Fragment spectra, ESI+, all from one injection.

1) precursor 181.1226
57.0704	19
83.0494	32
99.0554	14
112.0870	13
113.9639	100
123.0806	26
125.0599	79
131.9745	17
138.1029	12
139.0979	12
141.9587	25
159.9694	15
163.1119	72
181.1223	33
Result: Losses from the precursor: H2O to 163.1119, C4H8 to 125.0599. Likely formula C11H16O2 ([M+H]+, ion C11H17O2+). Estimated probability 0.92. RT = 425 s.
Structure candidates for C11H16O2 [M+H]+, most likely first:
- Dihydroactinidiolide, CC1(C)CCCC2(C)OC(=O)C=C12 0.11
- 2,2-dimethyl-5,6,7,8-tetrahydro-3H-chromen-4-one, CC1(C)CC(=O)C2=C(CCCC2)O1 0.07
- 5,5-dimethyl-4-prop-2-enylcyclohexane-1,3-dione, C=CCC1C(=O)CC(=O)CC1(C)C 0.05
- 2,2-dimethyl-4,5,6,7-tetrahydro-3H-chromen-8-one, CC1(C)CCC2=C(O1)C(=O)CCC2 0.03
- 4-acetyl-3,5,5-trimethylcyclohex-2-en-1-one, CC(=O)C1C(C)=CC(=O)CC1(C)C 0.03
- not listed 0.71

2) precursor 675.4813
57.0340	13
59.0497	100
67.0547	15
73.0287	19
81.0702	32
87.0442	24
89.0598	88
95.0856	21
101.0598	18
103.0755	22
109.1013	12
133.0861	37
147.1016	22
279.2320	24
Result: By mass alone: 133.0861 C6H13O3+, 89.0598 C4H9O2+, 59.0497 C3H7O+. Commonly read as 133.0861 (polyethylene glycol unit), 89.0598 (polyethylene glycol unit), though other structures fit. Tentative formulas, best first: C38H68NaO8+ (score 0.32, explains 97%). RT = 419 s

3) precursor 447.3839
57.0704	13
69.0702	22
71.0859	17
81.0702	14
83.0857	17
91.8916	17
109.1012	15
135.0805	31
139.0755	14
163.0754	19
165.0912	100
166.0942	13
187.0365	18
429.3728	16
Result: Losses from the precursor: H2O to 429.3728. The ion is C29H51O3+. A better scan would help confirm this. Estimated probability 0.96. RT = 439 s

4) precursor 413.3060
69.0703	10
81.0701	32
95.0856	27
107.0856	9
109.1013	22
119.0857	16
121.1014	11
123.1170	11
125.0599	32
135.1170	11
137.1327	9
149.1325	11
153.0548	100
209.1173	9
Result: Likely formula C27H40O3 ([M+H]+, ion C27H41O3+). Estimated probability 0.72. RT = 438 s

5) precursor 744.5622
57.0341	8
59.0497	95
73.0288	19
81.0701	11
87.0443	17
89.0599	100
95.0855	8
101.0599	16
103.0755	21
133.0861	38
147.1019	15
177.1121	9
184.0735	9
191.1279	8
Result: Ion formula probably C41H78NO10+. RT = 426 s

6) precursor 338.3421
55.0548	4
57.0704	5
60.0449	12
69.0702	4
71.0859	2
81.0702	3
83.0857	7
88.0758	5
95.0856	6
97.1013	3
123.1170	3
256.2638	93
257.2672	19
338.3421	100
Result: Likely N-cyclohexylhexadecanamide, CCCCCCCCCCCCCCCC(=O)NC1CCCCC1 or a close isomer (C22H43NO, [M+H]+). Likely class: Fatty Acyls. Estimated probability 0.72. RT = 437 s.
Structure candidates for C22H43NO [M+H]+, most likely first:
- N-cyclohexylhexadecanamide, CCCCCCCCCCCCCCCC(=O)NC1CCCCC1 0.72
- not listed 0.28

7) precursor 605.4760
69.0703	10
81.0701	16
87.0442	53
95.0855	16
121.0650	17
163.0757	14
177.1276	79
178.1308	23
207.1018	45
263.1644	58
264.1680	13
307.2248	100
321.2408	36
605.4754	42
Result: Ion formula probably C35H66NaO6+. RT = 432 s

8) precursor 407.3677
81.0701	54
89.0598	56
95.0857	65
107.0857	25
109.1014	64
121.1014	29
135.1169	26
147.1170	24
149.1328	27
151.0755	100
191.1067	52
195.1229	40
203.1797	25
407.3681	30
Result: Ion formula probably C30H47+. Another ion of the same compound would help confirm this. Estimated probability 0.80. RT = 438 s

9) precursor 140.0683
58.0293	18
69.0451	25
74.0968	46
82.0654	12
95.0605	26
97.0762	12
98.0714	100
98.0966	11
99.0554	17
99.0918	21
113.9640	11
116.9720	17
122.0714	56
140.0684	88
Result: The ion is C5H11NNaO2+. Another ion of the same compound would help confirm this. RT = 420 s

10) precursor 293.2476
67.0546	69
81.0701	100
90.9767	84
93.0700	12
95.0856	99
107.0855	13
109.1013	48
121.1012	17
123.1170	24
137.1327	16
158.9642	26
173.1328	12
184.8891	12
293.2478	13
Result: Tentatively the lipid FA 18:3 methyl ester (C19H32O2, [M+H]+). Estimated probability 0.55. RT = 426 s

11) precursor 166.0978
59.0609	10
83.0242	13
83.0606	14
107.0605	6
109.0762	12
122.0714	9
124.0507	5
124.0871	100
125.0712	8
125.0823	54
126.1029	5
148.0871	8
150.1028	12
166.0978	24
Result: Losses from the precursor: C2H2O to 124.0871. Likely formula C8H11N3O ([M+H]+, ion C8H12N3O+). Estimated probability 0.87. RT = 430 s.
Structure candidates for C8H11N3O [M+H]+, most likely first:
- N-(2,5-dimethylpyrimidin-4-yl)acetamide, CC(=O)Nc1nc(C)ncc1C (in silico) 0.09
- CC(=O)Nc1cnc(C)nc1C (in silico) 0.04
- CC(=O)Nc1nc(C)cnc1C (in silico) 0.04
- not listed 0.83

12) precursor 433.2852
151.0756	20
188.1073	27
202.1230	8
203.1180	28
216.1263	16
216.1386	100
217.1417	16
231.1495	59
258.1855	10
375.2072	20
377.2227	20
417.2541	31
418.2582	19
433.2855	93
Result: Losses from the precursor: C4H8 to 377.2227. [M+H]+ of C28H36N2O2, probably CCOc1ccc2c(c1)C(C)=CC(C)(C)N2c1cc(OCC)cc2c1NC(C)(C)C=C2C. Estimated probability 0.70. RT = 422 s.
Structure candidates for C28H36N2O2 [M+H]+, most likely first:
- CCOc1ccc2c(c1)C(C)=CC(C)(C)N2c1cc(OCC)cc2c1NC(C)(C)C=C2C 0.70
- not listed 0.30

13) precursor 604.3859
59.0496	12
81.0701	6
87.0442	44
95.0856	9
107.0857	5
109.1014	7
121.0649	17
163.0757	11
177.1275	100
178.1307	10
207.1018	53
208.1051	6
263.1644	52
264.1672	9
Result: [M+NH4]+ of C34H50O8, probably Cc1cc(CCC(=O)OCCOCCOCCOC(=O)CCc2cc(C)c(O)c(C(C)(C)C)c2)cc(C(C)(C)C)c1O. Estimated probability 0.83. RT = 439 s.
Structure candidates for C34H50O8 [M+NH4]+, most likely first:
- Cc1cc(CCC(=O)OCCOCCOCCOC(=O)CCc2cc(C)c(O)c(C(C)(C)C)c2)cc(C(C)(C)C)c1O 0.83
- not listed 0.17

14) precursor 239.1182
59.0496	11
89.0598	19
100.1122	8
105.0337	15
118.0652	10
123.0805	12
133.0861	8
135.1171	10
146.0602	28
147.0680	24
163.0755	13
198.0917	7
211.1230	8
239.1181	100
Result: Losses from the precursor: CO to 211.1230. Likely formula C15H14N2O ([M+H]+, ion C15H15N2O+). A better scan would help confirm this. Estimated probability 0.77. RT = 427 s

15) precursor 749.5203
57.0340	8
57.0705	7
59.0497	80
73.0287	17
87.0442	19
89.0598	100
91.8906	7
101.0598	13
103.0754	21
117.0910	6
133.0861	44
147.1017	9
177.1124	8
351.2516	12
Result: By mass alone: 133.0861 C6H13O3+, 89.0598 C4H9O2+, 59.0497 C3H7O+. Commonly read as 133.0861 (polyethylene glycol unit), 89.0598 (polyethylene glycol unit), though other structures fit. Tentative formulas, best first: C43H73O10+ (score 0.80, explains 83%); C41H74NaO10+ (score 0.08, explains 93%). If right, neutral C43H72O10, [M+H]+. RT = 425 s

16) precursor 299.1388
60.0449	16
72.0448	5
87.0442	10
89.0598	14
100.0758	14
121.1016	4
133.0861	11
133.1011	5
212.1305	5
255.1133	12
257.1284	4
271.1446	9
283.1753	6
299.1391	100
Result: Losses from the precursor: CO to 271.1446, C2H2O to 257.1284. By mass alone: 100.0758 C5H10NO+, 89.0598 C4H9O2+, 60.0449 C2H6NO+. Commonly read as 89.0598 (polyethylene glycol unit), though other structures fit. RT = 435 s

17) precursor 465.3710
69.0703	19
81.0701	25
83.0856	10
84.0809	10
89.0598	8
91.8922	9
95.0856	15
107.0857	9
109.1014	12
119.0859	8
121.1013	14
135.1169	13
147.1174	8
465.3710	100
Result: By mass alone: 95.0856 C7H11+, 81.0701 C6H9+, 69.0703 C5H9+. RT = 437 s

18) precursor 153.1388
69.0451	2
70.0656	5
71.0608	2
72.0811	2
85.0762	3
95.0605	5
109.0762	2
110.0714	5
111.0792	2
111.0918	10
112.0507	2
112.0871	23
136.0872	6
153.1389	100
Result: Losses from the precursor: C3H6 to 111.0918, C5H8 to 85.0762. The ion is C9H17N2+. RT = 419 s

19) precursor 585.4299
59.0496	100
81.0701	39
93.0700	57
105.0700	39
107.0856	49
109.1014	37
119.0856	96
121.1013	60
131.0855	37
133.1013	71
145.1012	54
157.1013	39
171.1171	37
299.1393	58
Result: [M+H]+ of C40H56O3; best candidate, uncertain: Antheraxanthin, CC(C=CC=C(C)C=CC1=C(C)CC(O)CC1(C)C)=CC=CC=C(C)C=CC=C(C)C=CC12OC1(C)CC(O)CC2(C)C. Likely class: Prenol lipids. Estimated probability 0.50. RT = 430 s.
Structure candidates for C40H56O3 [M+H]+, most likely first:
- Antheraxanthin, CC(C=CC=C(C)C=CC1=C(C)CC(O)CC1(C)C)=CC=CC=C(C)C=CC=C(C)C=CC12OC1(C)CC(O)CC2(C)C 0.50
- Flavoxanthin, CC(C=CC=C(C)C=CC1C(C)=CC(O)CC1(C)C)=CC=CC=C(C)C=CC=C(C)C1C=C2C(C)(C)CC(O)CC2(C)O1 0.14
- CC(C=CC=C(C)C=CC1C(C)=CC(O)CC1(C)C)=CC=CC=C(C)C=CC=C(C)C=CC1(O)C(C)=CC(O)CC1(C)C 0.07
- not listed 0.29

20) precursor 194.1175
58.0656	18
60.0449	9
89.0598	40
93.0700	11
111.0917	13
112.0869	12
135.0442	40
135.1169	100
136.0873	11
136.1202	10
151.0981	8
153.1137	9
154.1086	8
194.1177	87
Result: Losses from the precursor: C3H9N to 135.0442. Ion formula probably C11H16NO2+. A better scan would help confirm this. Estimated probability 0.78. RT = 427 s.
Structure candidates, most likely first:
- (3-carboxyphenyl)methyl-trimethylazanium, C[N+](C)(C)Cc1cccc(C(=O)O)c1 as [M]+ 0.24
- (4-carboxyphenyl)methyl-trimethylazanium, C[N+](C)(C)Cc1ccc(C(=O)O)cc1 as [M]+ 0.13
- 1,3-Benzodioxolylbutanamine, CCC(N)Cc1ccc2c(c1)OCO2 as [M+H]+ 0.05
- not listed 0.58

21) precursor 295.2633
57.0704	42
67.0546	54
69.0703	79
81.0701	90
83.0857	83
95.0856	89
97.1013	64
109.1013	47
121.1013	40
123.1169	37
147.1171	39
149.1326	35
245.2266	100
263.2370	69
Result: Losses from the precursor: CH4O to 263.2370. Tentatively the lipid FA 18:1;O methyl ester (C19H36O3, [M+H-H2O]+). Estimated probability 0.66. RT = 435 s

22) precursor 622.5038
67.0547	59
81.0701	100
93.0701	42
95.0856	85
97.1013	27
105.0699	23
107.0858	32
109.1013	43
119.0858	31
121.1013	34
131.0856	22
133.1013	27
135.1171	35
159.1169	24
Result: Ion formula probably C35H69NNaO6+. Another ion of the same compound would help confirm this. Estimated probability 0.60. RT = 440 s

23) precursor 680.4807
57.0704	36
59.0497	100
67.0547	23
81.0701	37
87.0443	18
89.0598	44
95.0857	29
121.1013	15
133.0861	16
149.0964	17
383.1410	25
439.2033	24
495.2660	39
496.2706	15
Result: [M+NH4]+ of C42H63O4P; best candidate, uncertain: Tris(2,4-di-tert-butylphenyl)phosphate, CC(C)(C)c1ccc(OP(=O)(Oc2ccc(C(C)(C)C)cc2C(C)(C)C)Oc2ccc(C(C)(C)C)cc2C(C)(C)C)c(C(C)(C)C)c1. Likely class: Organic phosphoric acids and derivatives. A better scan would help confirm this. Estimated probability 0.56. RT = 438 s.
Structure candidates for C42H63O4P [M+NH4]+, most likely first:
- Tris(2,4-di-tert-butylphenyl)phosphate, CC(C)(C)c1ccc(OP(=O)(Oc2ccc(C(C)(C)C)cc2C(C)(C)C)Oc2ccc(C(C)(C)C)cc2C(C)(C)C)c(C(C)(C)C)c1 0.56
- tris(3,5-ditert-butylphenyl) phosphate, CC(C)(C)c1cc(OP(=O)(Oc2cc(C(C)(C)C)cc(C(C)(C)C)c2)Oc2cc(C(C)(C)C)cc(C(C)(C)C)c2)cc(C(C)(C)C)c1 0.05
- not listed 0.39

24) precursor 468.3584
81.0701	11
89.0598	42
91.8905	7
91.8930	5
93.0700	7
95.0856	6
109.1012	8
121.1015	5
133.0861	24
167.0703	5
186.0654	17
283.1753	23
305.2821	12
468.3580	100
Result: By mass alone: 133.0861 C6H13O3+, 89.0598 C4H9O2+, 81.0701 C6H9+. Commonly read as 133.0861 (polyethylene glycol unit), 89.0598 (polyethylene glycol unit), though other structures fit. RT = 430 s

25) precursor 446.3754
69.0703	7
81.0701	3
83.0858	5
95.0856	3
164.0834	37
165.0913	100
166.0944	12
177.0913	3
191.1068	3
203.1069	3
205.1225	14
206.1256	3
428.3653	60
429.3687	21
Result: Losses from the precursor: H2O to 428.3653. By mass alone: 165.0913 C10H13O2+, 69.0703 C5H9+. Tentative formulas, best first: C27H48N3O2+ (score 0.67, explains 84%). If right, neutral C27H47N3O2, [M+H]+. RT = 429 s

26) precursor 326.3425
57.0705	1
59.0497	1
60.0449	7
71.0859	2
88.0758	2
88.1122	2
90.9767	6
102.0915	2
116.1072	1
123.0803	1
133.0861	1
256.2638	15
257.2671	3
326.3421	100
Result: Tentatively amylamine-C16:0, CCCCCCCCCCCCCCCC(=O)NCCCCC or a related isomer (C21H43NO, [M+H]+). Estimated probability 0.55. RT = 431 s.
Structure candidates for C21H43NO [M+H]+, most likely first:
- amylamine-C16:0, CCCCCCCCCCCCCCCC(=O)NCCCCC 0.55
- N-(3-methylbutyl)hexadecanamide, CCCCCCCCCCCCCCCC(=O)NCCC(C)C 0.08
- CCCCCCCCCCCCCCCC(=O)NCC(C)CC (in silico) 0.04
- not listed 0.33

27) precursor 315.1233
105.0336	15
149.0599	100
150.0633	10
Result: [M+H]+ of C18H18O5, probably Diethylene glycol dibenzoate, O=C(OCCOCCOC(=O)c1ccccc1)c1ccccc1. Estimated probability 0.84. RT = 432 s.
Structure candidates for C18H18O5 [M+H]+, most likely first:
- Diethylene glycol dibenzoate, O=C(OCCOCCOC(=O)c1ccccc1)c1ccccc1 0.84
- not listed 0.16

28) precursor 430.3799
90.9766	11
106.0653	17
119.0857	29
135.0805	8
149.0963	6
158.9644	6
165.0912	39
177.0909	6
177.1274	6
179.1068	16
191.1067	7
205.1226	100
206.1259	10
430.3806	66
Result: By mass alone: 165.0912 C10H13O2+, 119.0857 C9H11+, 106.0653 C7H8N+. RT = 431 s

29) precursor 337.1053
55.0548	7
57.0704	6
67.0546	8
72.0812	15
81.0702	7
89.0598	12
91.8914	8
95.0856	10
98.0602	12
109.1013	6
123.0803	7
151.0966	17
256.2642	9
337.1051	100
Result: The ion is C18H18NaO5+. Another ion of the same compound would help confirm this. Estimated probability 0.98. RT = 432 s

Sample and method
Sample origin: Mus musculus
Acquired on: Q Exactive
Material: feces
Method: C18 positive mode DDA Q Exactive
Title: Maternal Infant Mouse Antibiotics
Keywords: antibiotics, milk
MassIVE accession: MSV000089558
